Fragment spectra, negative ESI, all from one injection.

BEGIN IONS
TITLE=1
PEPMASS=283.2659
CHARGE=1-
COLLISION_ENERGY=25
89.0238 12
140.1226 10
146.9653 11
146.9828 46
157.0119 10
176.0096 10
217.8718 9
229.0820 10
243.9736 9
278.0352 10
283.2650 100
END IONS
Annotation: Tentative composition C18H35O2-. This scan alone may not settle the call. The spectrum may be mixed. RT = 19.3 min

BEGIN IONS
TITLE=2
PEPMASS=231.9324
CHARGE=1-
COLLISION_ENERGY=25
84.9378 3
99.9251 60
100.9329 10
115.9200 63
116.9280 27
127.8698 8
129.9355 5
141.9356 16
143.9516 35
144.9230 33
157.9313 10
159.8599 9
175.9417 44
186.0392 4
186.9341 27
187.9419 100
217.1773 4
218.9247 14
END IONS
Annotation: Reads as inorganic or metal-containing ion. Confidence 0.80. RT = 19.3 min

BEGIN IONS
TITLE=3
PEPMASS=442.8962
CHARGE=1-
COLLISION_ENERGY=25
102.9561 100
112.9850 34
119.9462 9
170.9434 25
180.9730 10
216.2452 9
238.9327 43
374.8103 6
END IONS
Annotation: Reads as inorganic or metal-containing ion. Confidence 0.80. RT = 19.3 min

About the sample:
Source: Homo sapiens
Acquired on: ABI Sciex 6600 TripleTOF
Run details: genotype: wild type; material: Cultured cells; strain: PLC/PRF/5 (PLC) hepatocellular carcinoma cell line; chromatography: HILIC; ACQUITY UPLC BEH Amide (100 x 2.1mm,1.7um)
Study: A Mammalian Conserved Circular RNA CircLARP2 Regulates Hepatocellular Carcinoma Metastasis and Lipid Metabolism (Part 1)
